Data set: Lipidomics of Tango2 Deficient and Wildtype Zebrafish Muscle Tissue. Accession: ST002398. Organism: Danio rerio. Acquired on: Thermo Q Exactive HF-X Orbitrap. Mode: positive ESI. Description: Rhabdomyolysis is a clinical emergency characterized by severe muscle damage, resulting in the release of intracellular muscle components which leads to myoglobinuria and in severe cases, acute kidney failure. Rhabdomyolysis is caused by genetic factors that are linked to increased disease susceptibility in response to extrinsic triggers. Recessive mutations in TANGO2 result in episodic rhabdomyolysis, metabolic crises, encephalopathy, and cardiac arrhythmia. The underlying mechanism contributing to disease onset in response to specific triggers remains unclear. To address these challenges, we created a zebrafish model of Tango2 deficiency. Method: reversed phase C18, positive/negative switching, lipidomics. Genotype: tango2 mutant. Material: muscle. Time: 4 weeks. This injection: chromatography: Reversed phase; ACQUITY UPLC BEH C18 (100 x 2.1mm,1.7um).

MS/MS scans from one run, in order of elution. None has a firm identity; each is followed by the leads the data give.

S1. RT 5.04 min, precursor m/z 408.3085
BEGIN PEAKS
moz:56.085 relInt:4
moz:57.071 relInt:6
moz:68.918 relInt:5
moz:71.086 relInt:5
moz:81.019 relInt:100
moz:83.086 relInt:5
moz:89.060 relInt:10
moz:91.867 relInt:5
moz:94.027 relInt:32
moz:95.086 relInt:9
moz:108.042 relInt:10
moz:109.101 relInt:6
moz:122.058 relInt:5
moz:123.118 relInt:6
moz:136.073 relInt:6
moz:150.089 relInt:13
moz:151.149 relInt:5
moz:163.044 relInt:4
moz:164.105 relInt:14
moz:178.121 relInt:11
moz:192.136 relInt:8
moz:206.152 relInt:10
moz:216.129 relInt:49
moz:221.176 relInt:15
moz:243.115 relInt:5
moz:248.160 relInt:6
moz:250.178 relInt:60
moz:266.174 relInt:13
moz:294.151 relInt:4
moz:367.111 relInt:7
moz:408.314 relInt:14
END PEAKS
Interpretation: Low-mass fragments fit 123.118 C9H15+, 109.101 C8H13+, 95.086 C7H11+, 89.060 C4H9O2+, 57.071 C4H9+.

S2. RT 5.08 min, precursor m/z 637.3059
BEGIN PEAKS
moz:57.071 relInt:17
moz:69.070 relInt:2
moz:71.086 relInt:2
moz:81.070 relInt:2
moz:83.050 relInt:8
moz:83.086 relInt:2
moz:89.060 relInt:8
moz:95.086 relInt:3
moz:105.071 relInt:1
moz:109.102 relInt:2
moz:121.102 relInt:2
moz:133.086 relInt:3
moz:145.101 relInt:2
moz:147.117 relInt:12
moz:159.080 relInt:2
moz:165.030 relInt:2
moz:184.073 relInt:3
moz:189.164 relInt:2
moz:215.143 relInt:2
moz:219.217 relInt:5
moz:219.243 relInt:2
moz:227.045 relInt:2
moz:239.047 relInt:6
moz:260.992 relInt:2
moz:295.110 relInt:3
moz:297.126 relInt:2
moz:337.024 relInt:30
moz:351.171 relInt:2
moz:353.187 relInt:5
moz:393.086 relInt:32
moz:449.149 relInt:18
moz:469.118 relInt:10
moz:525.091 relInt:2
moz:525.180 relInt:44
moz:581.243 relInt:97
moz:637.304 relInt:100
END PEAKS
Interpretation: Low-mass fragments fit 147.117 C11H15+, 89.060 C4H9O2+, 83.050 C5H7O+, 57.071 C4H9+.

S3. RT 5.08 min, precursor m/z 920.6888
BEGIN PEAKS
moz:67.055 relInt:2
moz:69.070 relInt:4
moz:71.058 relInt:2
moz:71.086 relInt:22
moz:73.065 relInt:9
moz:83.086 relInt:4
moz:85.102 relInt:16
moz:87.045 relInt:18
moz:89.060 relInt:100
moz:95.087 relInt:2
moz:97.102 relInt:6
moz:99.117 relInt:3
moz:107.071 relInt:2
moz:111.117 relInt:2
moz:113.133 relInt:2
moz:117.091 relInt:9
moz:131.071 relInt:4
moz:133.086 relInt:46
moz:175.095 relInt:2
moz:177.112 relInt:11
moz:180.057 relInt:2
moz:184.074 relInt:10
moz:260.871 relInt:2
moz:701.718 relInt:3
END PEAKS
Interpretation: Tentatively CCCCCCCCCCCCCCCCOCCOCCOCCOCCOCCOCCOCCOCCOCCOCCOCCOCCOCCOCCOCCO or a related isomer (C46H94O16, [M+NH4]+). (p = 0.51).
Ranked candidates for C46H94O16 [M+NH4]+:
CCCCCCCCCCCCCCCCOCCOCCOCCOCCOCCOCCOCCOCCOCCOCCOCCOCCOCCOCCOCCO 37%
something else 63%
Peak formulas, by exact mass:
69.070 C5H9+
71.086 C5H11+
73.065 C4H9O+
85.102 C6H13+
87.045 C4H7O2+
89.060 C4H9O2+
97.102 C7H13+
117.091 C6H13O2+
131.071 C6H11O3+
133.086 C6H13O3+
177.112 C8H17O4+

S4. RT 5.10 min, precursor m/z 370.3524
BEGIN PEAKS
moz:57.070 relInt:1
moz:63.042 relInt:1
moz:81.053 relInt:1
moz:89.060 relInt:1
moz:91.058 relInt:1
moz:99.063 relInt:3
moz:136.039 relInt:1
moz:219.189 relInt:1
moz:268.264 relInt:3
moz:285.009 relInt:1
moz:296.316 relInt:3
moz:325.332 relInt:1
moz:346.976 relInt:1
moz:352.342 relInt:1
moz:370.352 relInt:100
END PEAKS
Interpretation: Mass differences fit H2O to 352.342, CH3NO to 325.332. Low-mass fragments fit 89.060 C4H9O2+, 57.070 C4H9+.

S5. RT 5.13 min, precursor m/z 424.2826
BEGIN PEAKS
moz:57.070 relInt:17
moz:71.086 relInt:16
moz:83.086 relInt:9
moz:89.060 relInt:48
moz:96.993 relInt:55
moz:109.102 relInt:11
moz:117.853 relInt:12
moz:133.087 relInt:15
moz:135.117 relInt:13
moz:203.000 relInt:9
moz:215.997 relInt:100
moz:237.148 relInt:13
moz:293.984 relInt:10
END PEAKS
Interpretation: Low-mass fragments fit 135.117 C10H15+, 133.087 C6H13O3+, 109.102 C8H13+, 89.060 C4H9O2+, 83.086 C6H11+, 71.086 C5H11+, 57.070 C4H9+.

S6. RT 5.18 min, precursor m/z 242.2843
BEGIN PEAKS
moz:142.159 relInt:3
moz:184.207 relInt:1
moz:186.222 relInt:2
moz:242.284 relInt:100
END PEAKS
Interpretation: Tentatively Tetrabutylammonium, CCCC[N+](CCCC)(CCCC)CCCC (C16H36N, [M]+). Likely class: Organonitrogen compounds. (p = 0.54).
Ranked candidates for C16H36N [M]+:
Tetrabutylammonium, CCCC[N+](CCCC)(CCCC)CCCC 54%
something else 46%
Peak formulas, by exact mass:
142.159 C9H20N+
184.207 C12H26N+
186.222 C12H28N+
242.284 precursor

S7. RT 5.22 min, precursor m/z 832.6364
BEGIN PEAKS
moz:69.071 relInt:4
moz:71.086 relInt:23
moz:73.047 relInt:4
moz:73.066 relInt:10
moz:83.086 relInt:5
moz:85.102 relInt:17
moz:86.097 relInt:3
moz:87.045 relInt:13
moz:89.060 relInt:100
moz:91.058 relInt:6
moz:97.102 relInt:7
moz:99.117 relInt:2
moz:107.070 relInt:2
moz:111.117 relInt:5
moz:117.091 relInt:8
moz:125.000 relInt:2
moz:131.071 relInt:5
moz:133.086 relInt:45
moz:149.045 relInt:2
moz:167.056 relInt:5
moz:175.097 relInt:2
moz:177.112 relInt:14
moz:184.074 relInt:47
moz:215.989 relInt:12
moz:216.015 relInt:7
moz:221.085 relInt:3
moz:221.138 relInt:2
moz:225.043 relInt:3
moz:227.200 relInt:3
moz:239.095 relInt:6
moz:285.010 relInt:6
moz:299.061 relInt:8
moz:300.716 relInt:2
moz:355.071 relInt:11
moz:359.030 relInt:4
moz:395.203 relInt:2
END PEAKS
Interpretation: Likely siloxane background ion. This scan alone may not settle the call. (p = 0.93)

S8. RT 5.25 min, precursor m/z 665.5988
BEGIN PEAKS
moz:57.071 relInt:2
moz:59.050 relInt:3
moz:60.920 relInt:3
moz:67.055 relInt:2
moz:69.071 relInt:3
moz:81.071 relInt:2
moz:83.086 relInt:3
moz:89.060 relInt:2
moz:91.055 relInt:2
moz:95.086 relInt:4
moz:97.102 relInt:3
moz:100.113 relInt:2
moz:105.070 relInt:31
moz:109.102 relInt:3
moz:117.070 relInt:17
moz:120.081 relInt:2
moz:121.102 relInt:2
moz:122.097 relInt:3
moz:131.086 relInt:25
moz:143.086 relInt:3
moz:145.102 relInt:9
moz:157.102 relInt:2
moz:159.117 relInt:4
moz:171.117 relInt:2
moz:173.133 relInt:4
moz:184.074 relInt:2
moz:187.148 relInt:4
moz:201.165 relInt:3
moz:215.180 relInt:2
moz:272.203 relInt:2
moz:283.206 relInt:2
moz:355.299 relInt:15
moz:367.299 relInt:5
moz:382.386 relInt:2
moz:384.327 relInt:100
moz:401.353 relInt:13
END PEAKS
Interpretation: Tentative composition C44H77N2O2+. (p = 0.53).
Ranked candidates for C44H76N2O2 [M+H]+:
CCCCCCCCC=CCCCCCCCC(=O)NCc1cccc(CNC(=O)CCCCCCCC=CCCCCCCCC)c1 10%
CCCCCCCCC=CCCCCCCCC(=O)NCc1ccc(CNC(=O)CCCCCCCC=CCCCCCCCC)cc1 5%
something else 85%
Peak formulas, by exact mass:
95.086 C7H11+
105.070 C8H9+
117.070 C9H9+
131.086 C10H11+
145.102 C11H13+
159.117 C12H15+
173.133 C13H17+
187.148 C14H19+
384.327 C26H42NO+
401.353 C26H45N2O+

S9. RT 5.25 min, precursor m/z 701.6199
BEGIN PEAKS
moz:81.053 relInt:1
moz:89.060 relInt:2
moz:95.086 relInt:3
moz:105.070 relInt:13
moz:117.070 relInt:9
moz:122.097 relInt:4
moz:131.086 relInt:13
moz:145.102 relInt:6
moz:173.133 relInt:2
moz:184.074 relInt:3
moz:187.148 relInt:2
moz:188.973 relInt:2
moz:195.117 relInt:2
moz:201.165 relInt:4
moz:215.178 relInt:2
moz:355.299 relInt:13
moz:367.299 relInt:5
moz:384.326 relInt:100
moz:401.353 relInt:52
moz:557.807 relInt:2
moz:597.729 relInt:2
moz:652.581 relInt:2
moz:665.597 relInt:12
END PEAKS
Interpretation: Tentative composition C44H81N2O4+. Likely class: Fatty Acyls. (p = 0.67).
Ranked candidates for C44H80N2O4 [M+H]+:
CCCCCCC(O)CCCCCCCCCCC(=O)NCc1cccc(CNC(=O)CCCCCCCCCCC(O)CCCCCC)c1 43%
something else 57%
Peak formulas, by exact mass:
105.070 C8H9+
117.070 C9H9+
131.086 C10H11+
145.102 C11H13+
384.326 C26H42NO+
401.353 C26H45N2O+

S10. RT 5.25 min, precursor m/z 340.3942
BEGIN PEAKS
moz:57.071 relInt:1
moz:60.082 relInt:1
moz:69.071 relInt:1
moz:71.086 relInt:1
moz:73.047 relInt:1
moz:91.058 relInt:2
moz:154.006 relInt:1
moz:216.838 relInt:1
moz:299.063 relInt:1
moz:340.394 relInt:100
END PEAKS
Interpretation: Tentative composition C23H50N+.

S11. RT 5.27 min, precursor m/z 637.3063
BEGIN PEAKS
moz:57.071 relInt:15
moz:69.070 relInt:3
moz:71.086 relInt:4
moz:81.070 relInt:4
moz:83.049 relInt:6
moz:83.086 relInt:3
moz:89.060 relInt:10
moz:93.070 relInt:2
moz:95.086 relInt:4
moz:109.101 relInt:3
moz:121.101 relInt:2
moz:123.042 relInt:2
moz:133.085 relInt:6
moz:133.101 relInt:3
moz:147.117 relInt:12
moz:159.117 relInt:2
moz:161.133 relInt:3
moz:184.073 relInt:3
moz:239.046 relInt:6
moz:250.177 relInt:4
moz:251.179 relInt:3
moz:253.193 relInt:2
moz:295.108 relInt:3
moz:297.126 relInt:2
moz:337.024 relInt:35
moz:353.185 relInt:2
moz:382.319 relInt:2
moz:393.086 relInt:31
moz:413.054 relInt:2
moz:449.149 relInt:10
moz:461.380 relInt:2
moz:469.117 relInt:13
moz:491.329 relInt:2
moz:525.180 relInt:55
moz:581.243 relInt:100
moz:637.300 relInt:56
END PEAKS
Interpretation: Low-mass fragments fit 89.060 C4H9O2+, 83.049 C5H7O+, 57.071 C4H9+.

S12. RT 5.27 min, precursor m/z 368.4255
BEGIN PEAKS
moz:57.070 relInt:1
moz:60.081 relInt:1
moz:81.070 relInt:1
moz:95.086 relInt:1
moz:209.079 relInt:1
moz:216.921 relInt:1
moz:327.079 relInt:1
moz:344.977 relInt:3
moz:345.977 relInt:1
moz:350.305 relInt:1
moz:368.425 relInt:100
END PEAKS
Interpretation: Tentative composition C25H54N+. This scan alone may not settle the call.

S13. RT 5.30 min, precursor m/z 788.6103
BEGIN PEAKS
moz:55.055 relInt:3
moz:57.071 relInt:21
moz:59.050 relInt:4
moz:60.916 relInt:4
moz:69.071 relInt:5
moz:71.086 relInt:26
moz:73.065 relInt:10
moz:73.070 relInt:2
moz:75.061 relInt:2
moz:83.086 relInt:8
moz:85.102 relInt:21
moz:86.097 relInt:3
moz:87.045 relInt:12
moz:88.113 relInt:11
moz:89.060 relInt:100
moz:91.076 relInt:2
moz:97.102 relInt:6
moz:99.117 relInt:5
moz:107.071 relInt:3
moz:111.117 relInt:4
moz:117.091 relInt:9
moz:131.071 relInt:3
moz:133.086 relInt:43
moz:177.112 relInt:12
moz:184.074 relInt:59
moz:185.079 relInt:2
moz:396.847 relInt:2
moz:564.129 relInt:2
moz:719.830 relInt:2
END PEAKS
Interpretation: Low-mass fragments fit 117.091 C6H13O2+, 97.102 C7H13+, 89.060 C4H9O2+, 88.113 C5H14N+, 87.045 C4H7O2+, 85.102 C6H13+, 83.086 C6H11+, 73.065 C4H9O+, 71.086 C5H11+, 57.071 C4H9+.

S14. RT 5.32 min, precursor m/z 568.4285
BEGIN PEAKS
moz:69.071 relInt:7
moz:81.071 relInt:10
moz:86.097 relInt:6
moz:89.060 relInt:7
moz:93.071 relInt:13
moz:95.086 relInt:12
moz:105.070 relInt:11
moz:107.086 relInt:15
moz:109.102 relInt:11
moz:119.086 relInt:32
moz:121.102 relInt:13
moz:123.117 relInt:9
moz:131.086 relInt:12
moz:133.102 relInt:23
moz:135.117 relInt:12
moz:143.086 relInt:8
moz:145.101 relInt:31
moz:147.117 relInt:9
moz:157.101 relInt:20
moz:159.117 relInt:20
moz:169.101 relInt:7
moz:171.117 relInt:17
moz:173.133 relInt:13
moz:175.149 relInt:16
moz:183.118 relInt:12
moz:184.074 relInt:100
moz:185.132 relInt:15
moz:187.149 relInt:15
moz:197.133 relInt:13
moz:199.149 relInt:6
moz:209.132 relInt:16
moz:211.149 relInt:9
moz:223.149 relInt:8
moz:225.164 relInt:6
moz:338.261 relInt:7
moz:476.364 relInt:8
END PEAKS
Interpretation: Low-mass fragments fit 173.133 C13H17+, 171.117 C13H15+, 169.101 C13H13+, 159.117 C12H15+, 157.101 C12H13+, 147.117 C11H15+, 145.101 C11H13+, 143.086 C11H11+, 135.117 C10H15+, 133.102 C10H13+, 131.086 C10H11+, 123.117 C9H15+, 121.102 C9H13+, 119.086 C9H11+, 109.102 C8H13+, 107.086 C8H11+, 105.070 C8H9+, 95.086 C7H11+, 93.071 C7H9+, 89.060 C4H9O2+, 86.097 C5H12N+, 81.071 C6H9+, 69.071 C5H9+.

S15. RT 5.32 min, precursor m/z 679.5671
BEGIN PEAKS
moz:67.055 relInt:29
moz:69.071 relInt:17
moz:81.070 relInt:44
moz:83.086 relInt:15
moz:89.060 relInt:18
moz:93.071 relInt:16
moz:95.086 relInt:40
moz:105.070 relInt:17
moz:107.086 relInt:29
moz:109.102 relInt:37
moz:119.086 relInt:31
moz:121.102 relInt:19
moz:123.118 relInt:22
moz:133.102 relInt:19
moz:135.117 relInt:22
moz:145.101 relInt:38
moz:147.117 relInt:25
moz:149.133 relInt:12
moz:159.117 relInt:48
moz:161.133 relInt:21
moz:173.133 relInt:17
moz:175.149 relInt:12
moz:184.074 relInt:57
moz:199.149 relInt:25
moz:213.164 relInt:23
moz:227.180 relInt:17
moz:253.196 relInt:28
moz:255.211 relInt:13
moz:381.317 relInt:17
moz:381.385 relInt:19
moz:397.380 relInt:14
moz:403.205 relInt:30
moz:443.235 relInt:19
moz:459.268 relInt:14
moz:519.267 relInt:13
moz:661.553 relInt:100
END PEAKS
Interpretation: Low-mass fragments fit 173.133 C13H17+, 161.133 C12H17+, 159.117 C12H15+, 149.133 C11H17+, 147.117 C11H15+, 145.101 C11H13+, 135.117 C10H15+, 133.102 C10H13+, 123.118 C9H15+, 121.102 C9H13+, 119.086 C9H11+, 109.102 C8H13+, 107.086 C8H11+, 105.070 C8H9+, 95.086 C7H11+, 93.071 C7H9+, 89.060 C4H9O2+, 83.086 C6H11+, 81.070 C6H9+, 69.071 C5H9+, 67.055 C5H7+.

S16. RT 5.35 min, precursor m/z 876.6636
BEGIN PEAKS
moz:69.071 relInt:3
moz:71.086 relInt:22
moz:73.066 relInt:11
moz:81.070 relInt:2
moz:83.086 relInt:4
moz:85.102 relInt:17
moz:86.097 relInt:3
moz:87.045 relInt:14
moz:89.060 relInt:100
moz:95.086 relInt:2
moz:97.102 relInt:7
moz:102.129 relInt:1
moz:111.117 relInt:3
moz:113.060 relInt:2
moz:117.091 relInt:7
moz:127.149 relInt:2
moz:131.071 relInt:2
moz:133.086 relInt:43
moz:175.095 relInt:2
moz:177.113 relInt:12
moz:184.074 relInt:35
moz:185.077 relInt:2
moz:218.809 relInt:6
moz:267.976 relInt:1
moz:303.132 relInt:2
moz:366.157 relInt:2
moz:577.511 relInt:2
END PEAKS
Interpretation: Low-mass fragments fit 133.086 C6H13O3+, 117.091 C6H13O2+, 97.102 C7H13+, 89.060 C4H9O2+, 87.045 C4H7O2+, 85.102 C6H13+, 73.066 C4H9O+, 71.086 C5H11+.
